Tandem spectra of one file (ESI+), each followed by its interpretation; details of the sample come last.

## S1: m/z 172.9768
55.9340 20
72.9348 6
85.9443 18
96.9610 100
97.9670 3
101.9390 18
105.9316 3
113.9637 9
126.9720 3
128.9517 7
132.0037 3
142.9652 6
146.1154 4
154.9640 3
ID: Reads as inorganic or metal-containing ion. Confidence 0.80. RT = 276 s

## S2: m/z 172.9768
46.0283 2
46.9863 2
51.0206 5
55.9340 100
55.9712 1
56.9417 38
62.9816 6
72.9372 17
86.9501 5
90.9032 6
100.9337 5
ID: Reads as inorganic or metal-containing ion. Confidence 0.80. RT = 276 s

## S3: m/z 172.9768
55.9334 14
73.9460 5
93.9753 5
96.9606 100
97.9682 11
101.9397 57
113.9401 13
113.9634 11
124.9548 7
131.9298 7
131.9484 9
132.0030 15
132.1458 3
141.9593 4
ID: Reads as inorganic or metal-containing ion. Confidence 0.80. RT = 290 s

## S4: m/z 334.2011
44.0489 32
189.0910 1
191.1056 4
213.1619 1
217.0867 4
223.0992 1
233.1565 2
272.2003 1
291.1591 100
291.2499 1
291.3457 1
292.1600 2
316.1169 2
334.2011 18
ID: Likely formula C19H27NO4 ([M+H]+, ion C19H28NO4+). A better scan would help confirm this. Confidence 0.75. RT = 288 s.
Fragment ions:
- m/z 334.2011 C19H28NO4+ (precursor)
- m/z 291.1591 C17H23O4+ (loss of C2H5N)
- m/z 44.0489 C2H6N+

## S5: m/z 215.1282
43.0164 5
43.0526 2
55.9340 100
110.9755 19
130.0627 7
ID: Tentative composition C11H19O4+. A better scan would help confirm this. Much of the strong signal is not assigned to this ion. RT = 274 s

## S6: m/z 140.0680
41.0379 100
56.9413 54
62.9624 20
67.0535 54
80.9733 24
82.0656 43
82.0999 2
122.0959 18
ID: Tentative composition C5H11NNaO2+. A better scan would help confirm this. Confidence 0.80. RT = 284 s.
Fragment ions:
- m/z 82.0656 C5H8N+ (loss of H3NaO2)
- m/z 67.0535 C5H7+ (loss of H4NNaO2)
- m/z 41.0379 C3H5+ (loss of C2H6NNaO2)
Chance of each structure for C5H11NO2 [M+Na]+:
- VALINE, CC(C)C(N)C(=O)O (0.21)
- 4-aminopentanoic acid, CC(N)CCC(=O)O (0.04)
- 5-aminopentanoate, NCCCCC(=O)O (0.03)
- other (0.72)

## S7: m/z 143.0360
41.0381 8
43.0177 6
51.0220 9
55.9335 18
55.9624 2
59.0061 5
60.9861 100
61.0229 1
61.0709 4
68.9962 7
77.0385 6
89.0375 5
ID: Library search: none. No confident formula. Fragments with one fitting formula: 77.0385 C6H5+, 51.0220 C4H3+, 41.0381 C3H5+. RT = 277 s

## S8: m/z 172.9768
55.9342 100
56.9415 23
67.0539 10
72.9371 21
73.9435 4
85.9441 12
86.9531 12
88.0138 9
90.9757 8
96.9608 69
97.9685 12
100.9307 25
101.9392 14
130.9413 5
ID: Reads as inorganic or metal-containing ion. Confidence 0.80. RT = 286 s

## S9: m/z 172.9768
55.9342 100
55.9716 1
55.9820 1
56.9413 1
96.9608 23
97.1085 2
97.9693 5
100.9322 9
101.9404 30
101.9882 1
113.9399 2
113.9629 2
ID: Reads as inorganic or metal-containing ion. Confidence 0.80. RT = 276 s

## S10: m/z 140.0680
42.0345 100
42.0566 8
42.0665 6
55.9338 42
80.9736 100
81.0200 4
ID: Tentative composition C5H11NNaO2+. A better scan would help confirm this. Much of the strong signal is not assigned to this ion. RT = 276 s

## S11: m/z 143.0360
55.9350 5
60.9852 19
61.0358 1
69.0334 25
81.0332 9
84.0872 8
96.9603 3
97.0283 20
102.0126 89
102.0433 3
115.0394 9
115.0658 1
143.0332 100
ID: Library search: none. No confident formula. RT = 273 s

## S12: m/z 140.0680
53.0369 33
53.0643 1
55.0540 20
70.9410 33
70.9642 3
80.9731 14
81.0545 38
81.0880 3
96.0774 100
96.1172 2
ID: Likely formula C5H11NO2 ([M+Na]+, ion C5H11NNaO2+). A better scan would help confirm this. Confidence 0.81. RT = 278 s.
Fragment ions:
- m/z 96.0774 C4H11NNa+ (loss of CO2)
- m/z 55.0540 C4H7+ (loss of CH4NNaO2)

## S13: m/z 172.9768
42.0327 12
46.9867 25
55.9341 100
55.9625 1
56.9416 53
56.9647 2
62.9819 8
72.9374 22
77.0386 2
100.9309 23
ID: Reads as inorganic or metal-containing ion. Confidence 0.80. RT = 272 s

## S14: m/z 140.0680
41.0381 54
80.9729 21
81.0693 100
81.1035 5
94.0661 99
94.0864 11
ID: Tentative composition C5H11NNaO2+. A better scan would help confirm this. RT = 280 s

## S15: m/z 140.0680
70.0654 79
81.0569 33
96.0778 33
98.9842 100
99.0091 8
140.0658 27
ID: Likely formula C5H11NO2 ([M+Na]+, ion C5H11NNaO2+). A better scan would help confirm this. Confidence 0.71. RT = 274 s.
Fragment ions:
- m/z 96.0778 C4H11NNa+ (loss of CO2)
- m/z 70.0654 C4H8N+ (loss of CH3NaO2)

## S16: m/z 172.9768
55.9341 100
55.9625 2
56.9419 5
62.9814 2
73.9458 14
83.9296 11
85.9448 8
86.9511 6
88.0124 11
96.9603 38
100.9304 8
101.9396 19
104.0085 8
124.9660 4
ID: Reads as inorganic or metal-containing ion. Confidence 0.80. RT = 290 s

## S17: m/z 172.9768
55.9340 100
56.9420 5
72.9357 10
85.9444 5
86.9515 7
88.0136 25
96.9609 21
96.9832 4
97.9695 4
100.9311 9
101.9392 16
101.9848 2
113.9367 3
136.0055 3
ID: Reads as inorganic or metal-containing ion. Confidence 0.80. RT = 281 s

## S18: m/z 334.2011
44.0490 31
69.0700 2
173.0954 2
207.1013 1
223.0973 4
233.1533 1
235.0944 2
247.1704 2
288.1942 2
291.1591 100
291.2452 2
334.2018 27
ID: Likely formula C19H27NO4 ([M+H]+, ion C19H28NO4+). A better scan would help confirm this. Confidence 0.75. RT = 289 s.
Fragment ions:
- m/z 334.2018 C19H28NO4+ (precursor)
- m/z 291.1591 C17H23O4+ (loss of C2H5N)
- m/z 44.0490 C2H6N+

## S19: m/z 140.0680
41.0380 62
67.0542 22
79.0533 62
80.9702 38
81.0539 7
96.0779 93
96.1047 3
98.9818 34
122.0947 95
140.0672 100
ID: Tentative composition C5H11NNaO2+. A better scan would help confirm this. RT = 289 s

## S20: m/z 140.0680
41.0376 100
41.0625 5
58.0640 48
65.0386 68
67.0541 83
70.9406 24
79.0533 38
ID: Likely formula C5H11NO2 ([M+Na]+, ion C5H11NNaO2+). A better scan would help confirm this. Confidence 0.76. RT = 278 s.
Fragment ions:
- m/z 67.0541 C5H7+ (loss of H4NNaO2)
- m/z 65.0386 C5H5+ (loss of H6NNaO2)
- m/z 58.0640 C3H8N+ (loss of C2H3NaO2)
- m/z 41.0376 C3H5+ (loss of C2H6NNaO2)
Chance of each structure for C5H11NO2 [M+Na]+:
- VALINE, CC(C)C(N)C(=O)O (0.35)
- 4-aminopentanoic acid, CC(N)CCC(=O)O (0.07)
- Isovaline, CCC(C)(N)C(=O)O (0.04)
- other (0.54)

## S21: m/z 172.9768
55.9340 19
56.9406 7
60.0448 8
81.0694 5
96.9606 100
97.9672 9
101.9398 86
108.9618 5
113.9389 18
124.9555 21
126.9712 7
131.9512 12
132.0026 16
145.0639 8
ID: Reads as inorganic or metal-containing ion. Confidence 0.80. RT = 272 s

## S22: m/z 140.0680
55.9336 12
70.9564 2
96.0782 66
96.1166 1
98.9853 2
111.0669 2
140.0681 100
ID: Likely formula C5H11NO2 ([M+Na]+, ion C5H11NNaO2+). A better scan would help confirm this. Confidence 0.73. RT = 288 s.
Fragment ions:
- m/z 140.0681 C5H11NNaO2+ (precursor)
- m/z 96.0782 C4H11NNa+ (loss of CO2)

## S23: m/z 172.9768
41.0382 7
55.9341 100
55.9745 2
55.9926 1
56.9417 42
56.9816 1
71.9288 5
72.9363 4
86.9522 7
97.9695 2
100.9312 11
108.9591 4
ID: Reads as inorganic or metal-containing ion. Confidence 0.80. RT = 271 s

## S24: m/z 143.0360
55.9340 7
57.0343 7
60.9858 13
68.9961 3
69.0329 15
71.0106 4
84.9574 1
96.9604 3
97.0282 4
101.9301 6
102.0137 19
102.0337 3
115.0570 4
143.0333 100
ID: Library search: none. No confident formula. Mass differences fit C3H2O3 to 57.0343. Fragments with one fitting formula: 102.0337 C7H4N+. RT = 286 s

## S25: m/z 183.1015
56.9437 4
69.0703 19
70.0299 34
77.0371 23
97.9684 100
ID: Tentative composition C10H15O3+. Much of the strong signal is not assigned to this ion. RT = 273 s

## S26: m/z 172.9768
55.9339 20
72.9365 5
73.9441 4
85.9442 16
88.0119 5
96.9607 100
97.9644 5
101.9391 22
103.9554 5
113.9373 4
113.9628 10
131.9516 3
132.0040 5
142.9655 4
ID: Reads as inorganic or metal-containing ion. Confidence 0.80. RT = 286 s

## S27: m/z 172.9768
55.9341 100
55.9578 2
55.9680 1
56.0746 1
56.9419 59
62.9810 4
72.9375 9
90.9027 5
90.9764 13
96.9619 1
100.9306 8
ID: Reads as inorganic or metal-containing ion. Confidence 0.80. RT = 290 s

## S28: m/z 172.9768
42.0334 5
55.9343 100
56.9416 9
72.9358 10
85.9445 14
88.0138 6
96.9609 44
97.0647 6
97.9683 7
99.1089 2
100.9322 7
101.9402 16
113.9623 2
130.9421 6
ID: Reads as inorganic or metal-containing ion. Confidence 0.80. RT = 283 s

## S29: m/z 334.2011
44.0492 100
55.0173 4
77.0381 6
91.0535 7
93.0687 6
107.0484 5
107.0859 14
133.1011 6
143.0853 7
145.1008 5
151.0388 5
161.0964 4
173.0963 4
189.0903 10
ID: Likely formula C19H27NO4 ([M+H]+, ion C19H28NO4+). Confidence 0.79. RT = 289 s.
Fragment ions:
- m/z 189.0903 C12H13O2+
- m/z 161.0964 C11H13O+
- m/z 151.0388 C8H7O3+
- m/z 145.1008 C11H13+
- m/z 143.0853 C11H11+
- m/z 133.1011 C10H13+
- m/z 107.0859 C8H11+
- m/z 107.0484 C7H7O+
- m/z 93.0687 C7H9+
- m/z 91.0535 C7H7+
- m/z 77.0381 C6H5+
- m/z 55.0173 C3H3O+
- m/z 44.0492 C2H6N+

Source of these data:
Sample origin: Aspergillus section Flavi
Mass spectrometer: Agilent Quadrupole Time-of-Flight LC/MS
Preparation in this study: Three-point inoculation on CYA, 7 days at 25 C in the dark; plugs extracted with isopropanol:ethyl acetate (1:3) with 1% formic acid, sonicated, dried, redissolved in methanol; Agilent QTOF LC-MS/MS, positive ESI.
Run details: medium: Czapek yeast agar (CYA); extract: isopropanol:ethyl acetate (1:3) with 1% formic acid; time: 7 days; material: agar culture plugs
Study: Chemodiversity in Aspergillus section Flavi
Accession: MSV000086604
